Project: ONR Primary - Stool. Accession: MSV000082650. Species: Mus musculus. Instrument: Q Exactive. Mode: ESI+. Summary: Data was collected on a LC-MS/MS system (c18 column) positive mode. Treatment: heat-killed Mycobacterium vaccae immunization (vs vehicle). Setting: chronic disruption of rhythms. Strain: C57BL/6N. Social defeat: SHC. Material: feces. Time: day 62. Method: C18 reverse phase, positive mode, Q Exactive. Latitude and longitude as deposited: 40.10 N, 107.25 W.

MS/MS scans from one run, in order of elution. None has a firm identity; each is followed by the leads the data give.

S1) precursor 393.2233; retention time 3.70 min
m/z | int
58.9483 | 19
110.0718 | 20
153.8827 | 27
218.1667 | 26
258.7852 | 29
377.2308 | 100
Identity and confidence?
Best ion formula, uncertain: C20H34NaO6+. This scan alone may not settle the call.

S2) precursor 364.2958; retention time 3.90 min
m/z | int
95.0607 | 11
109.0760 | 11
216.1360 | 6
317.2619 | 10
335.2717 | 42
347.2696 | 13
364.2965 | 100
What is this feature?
Composition C21H38N3O2+; not identified further. This scan alone may not settle the call.

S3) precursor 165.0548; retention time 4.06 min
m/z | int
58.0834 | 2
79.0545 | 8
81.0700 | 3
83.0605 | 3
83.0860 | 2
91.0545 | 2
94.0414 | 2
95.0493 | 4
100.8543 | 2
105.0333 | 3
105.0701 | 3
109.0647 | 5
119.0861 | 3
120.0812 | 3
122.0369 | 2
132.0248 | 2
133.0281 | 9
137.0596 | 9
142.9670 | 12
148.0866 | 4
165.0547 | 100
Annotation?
Losses from the precursor: CO to 137.0596, CH4O to 133.0281, C2H4O2 to 105.0333, C3H2O3 to 79.0545. Small ions: 109.0647 C7H9O+, 105.0701 C8H9+, 95.0493 C6H7O+, 91.0545 C7H7+, 83.0605 C4H7N2+, 79.0545 C6H7+. Commonly read as 91.0545 (benzyl or tropylium), though other structures fit.

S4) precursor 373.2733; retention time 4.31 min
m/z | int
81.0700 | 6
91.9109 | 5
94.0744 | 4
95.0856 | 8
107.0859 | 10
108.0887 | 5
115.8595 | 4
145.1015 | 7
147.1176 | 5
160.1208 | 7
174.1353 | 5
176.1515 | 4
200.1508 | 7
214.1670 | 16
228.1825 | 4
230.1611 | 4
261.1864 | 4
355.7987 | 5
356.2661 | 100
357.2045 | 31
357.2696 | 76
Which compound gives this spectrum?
Best ion formula, uncertain: C24H37O3+. Some main peaks are unassigned, so the spectrum may be mixed.

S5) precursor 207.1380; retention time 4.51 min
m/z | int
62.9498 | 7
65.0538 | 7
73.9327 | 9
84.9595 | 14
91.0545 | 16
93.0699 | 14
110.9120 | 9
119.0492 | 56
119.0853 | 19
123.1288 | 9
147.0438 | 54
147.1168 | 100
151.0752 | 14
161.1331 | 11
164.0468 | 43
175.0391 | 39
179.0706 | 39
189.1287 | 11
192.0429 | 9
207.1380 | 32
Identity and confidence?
Likely formula C13H18O2 ([M+H]+, ion C13H19O2+).
Peaks:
207.1380 C13H19O2+ precursor
161.1331 C12H17+ loss of CH2O2
151.0752 C9H11O2+ loss of C4H8
147.1168 C11H15+ loss of C2H4O2
119.0853 C9H11+ loss of C4H8O2
119.0492 C8H7O+ loss of C5H12O
93.0699 C7H9+
91.0545 C7H7+

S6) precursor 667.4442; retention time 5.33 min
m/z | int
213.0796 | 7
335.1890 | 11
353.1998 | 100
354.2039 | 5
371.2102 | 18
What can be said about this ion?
Ranked ion formulas (unconfirmed): C34H69O8P2+ 0.22.

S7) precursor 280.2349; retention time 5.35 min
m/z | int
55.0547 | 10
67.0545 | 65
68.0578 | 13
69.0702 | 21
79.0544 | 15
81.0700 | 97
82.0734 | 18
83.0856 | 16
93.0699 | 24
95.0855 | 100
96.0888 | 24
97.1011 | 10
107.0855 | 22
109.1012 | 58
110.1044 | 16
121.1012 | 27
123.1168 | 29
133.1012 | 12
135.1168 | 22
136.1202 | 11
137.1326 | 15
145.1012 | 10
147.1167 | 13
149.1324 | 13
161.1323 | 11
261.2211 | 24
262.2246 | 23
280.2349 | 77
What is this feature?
Composition C18H31O2+; not identified further. The selected precursor is its M+1 isotope peak.

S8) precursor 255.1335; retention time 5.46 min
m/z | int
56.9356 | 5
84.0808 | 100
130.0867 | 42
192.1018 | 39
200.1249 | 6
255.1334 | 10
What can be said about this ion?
[M+H]+ of C12H18N2O4, probably Furosine, NC(CCCCNCC(=O)c1ccco1)C(=O)O. Class: Carboxylic acids and derivatives.
Candidates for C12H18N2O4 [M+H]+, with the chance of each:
77% Furosine, NC(CCCCNCC(=O)c1ccco1)C(=O)O
23% other
Peaks:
255.1334 C12H19N2O4+ precursor
192.1018 C11H14NO2+ loss of CH5NO2
130.0867 C6H12NO2+
84.0808 C5H10N+

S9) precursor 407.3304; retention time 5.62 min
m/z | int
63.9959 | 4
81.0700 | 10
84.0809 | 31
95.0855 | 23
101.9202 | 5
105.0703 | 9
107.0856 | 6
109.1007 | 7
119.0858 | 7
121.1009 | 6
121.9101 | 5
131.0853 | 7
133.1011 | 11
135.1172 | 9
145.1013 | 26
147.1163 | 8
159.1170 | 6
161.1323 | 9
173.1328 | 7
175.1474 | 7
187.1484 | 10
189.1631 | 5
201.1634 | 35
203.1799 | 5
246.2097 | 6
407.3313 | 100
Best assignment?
Small ions: 173.1328 C13H17+, 161.1323 C12H17+, 159.1170 C12H15+, 147.1163 C11H15+, 145.1013 C11H13+, 135.1172 C10H15+, 133.1011 C10H13+, 131.0853 C10H11+, 121.1009 C9H13+, 119.0858 C9H11+, 109.1007 C8H13+, 107.0856 C8H11+, 105.0703 C8H9+, 95.0855 C7H11+, 84.0809 C5H10N+, 81.0700 C6H9+. Commonly read as 84.0809 (lysine or pipecolate immonium), though other structures fit.

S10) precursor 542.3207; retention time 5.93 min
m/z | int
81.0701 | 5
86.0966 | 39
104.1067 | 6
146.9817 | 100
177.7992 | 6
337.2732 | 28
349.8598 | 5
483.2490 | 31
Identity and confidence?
Likely formula C26H50NO7P ([M+Na]+, ion C26H50NNaO7P+).
Peaks:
483.2490 C23H41NaO7P+ loss of C3H9N
337.2732 C21H37O3+
146.9817 C2H5NaO4P+
104.1067 C5H14NO+
86.0966 C5H12N+
81.0701 C6H9+

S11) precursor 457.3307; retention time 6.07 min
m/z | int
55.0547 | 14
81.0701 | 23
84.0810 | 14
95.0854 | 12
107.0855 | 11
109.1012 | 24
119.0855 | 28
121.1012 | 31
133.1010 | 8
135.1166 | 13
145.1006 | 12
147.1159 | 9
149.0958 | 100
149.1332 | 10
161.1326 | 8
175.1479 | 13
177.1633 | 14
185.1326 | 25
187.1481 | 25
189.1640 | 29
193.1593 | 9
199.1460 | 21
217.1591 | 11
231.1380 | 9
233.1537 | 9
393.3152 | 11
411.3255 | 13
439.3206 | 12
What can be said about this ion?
Losses from the precursor: H2O to 439.3206, CH2O2 to 411.3255, CH2O2 + H2O to 393.3152. Small ions: 161.1326 C12H17+, 145.1006 C11H13+, 135.1166 C10H15+, 133.1010 C10H13+, 121.1012 C9H13+, 119.0855 C9H11+, 109.1012 C8H13+, 107.0855 C8H11+, 95.0854 C7H11+, 84.0810 C5H10N+, 81.0701 C6H9+, 55.0547 C4H7+.

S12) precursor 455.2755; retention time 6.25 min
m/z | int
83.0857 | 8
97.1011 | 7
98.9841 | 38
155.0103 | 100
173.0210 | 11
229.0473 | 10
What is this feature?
Tentatively the lipid LPG O-15:1 (C21H43O8P, [M+H]+).
Peaks:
229.0473 C6H14O7P+
173.0210 C3H10O6P+
155.0103 C3H8O5P+
98.9841 H4O4P+
97.1011 C7H13+
83.0857 C6H11+

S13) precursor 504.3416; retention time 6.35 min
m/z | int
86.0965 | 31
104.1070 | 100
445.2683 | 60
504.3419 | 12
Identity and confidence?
Tentatively the lipid LPC O-16:0 (C24H52NO6P, [M+Na]+).
Peaks:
504.3419 C24H52NNaO6P+ precursor
445.2683 C21H43NaO6P+ loss of C3H9N
104.1070 C5H14NO+
86.0965 C5H12N+

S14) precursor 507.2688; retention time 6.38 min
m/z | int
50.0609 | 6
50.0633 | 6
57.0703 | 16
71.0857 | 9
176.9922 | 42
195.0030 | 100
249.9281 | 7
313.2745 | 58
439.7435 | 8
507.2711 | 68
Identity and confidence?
Tentatively the lipid LPG 16:0 (C22H45O9P, [M+Na]+).
Peaks:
507.2711 C22H45NaO9P+ precursor
313.2745 C19H37O3+
195.0030 C3H9NaO6P+
176.9922 C3H7NaO5P+
71.0857 C5H11+
57.0703 C4H9+

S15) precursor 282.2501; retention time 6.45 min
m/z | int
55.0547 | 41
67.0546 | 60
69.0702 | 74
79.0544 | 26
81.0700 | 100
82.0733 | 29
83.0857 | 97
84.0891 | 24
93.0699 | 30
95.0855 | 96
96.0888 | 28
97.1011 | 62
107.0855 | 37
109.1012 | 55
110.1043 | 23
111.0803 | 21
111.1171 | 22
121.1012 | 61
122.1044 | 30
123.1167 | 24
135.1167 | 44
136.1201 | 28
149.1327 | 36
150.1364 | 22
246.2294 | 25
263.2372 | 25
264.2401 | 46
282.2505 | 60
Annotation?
Composition C18H33O2+; not identified further. The selected precursor is its M+1 isotope peak.

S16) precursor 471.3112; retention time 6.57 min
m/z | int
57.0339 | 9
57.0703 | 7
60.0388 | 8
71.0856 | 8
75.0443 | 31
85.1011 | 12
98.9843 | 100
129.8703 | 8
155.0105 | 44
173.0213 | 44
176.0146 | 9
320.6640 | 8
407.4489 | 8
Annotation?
Small ions: 85.1011 C6H13+, 75.0443 C3H7O2+, 71.0856 C5H11+, 57.0703 C4H9+, 57.0339 C3H5O+.

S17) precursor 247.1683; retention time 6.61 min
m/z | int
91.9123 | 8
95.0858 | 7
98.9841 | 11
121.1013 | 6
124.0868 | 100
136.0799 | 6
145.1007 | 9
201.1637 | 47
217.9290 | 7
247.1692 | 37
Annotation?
Best ion formula, uncertain: C16H23O2+.

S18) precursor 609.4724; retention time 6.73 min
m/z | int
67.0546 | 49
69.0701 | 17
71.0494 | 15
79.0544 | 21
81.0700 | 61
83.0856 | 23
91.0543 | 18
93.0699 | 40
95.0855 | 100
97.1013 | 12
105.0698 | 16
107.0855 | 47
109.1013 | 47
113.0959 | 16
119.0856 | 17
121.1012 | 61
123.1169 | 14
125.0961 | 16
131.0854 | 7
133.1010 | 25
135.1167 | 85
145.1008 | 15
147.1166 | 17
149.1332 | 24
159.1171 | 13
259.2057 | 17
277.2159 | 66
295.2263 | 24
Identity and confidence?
Ranked ion formulas (unconfirmed): C36H65O7+ 0.85. If right, neutral C36H64O7, [M+H]+. Under C36H65O7+: main product ions: 295.2263 C18H31O3+, 277.2159 C18H29O2+, 259.2057 C18H27O+, 159.1171 C12H15+, 149.1332 C11H17+, 147.1166 C11H15+, 145.1008 C11H13+, 135.1167 C10H15+, 133.1010 C10H13+, 131.0854 C10H11+, 125.0961 C8H13O+, 123.1169 C9H15+, 121.1012 C9H13+, 119.0856 C9H11+, 113.0959 C7H13O+, 109.1013 C8H13+, 107.0855 C8H11+, 105.0698 C8H9+, 97.1013 C7H13+, 95.0855 C7H11+, 93.0699 C7H9+, 91.0543 C7H7+, 83.0856 C6H11+, 81.0700 C6H9+, 79.0544 C6H7+, 71.0494 C4H7O+, 69.0701 C5H9+, 67.0546 C5H7+.

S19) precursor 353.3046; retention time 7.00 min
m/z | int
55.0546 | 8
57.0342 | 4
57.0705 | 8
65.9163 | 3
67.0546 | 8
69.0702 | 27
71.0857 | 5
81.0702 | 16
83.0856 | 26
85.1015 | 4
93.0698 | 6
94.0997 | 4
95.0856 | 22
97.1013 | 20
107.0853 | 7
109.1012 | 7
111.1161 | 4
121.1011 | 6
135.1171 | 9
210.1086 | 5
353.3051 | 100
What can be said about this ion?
Likely the lipid MG 19:1 (C22H42O4, [M+H-H2O]+).
Peaks:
353.3051 C22H41O3+ precursor
135.1171 C10H15+
121.1011 C9H13+
111.1161 C8H15+
109.1012 C8H13+
107.0853 C8H11+
97.1013 C7H13+
95.0856 C7H11+
93.0698 C7H9+
85.1015 C6H13+
83.0856 C6H11+
81.0702 C6H9+
71.0857 C5H11+
69.0702 C5H9+
67.0546 C5H7+
57.0705 C4H9+
57.0342 C3H5O+
55.0546 C4H7+
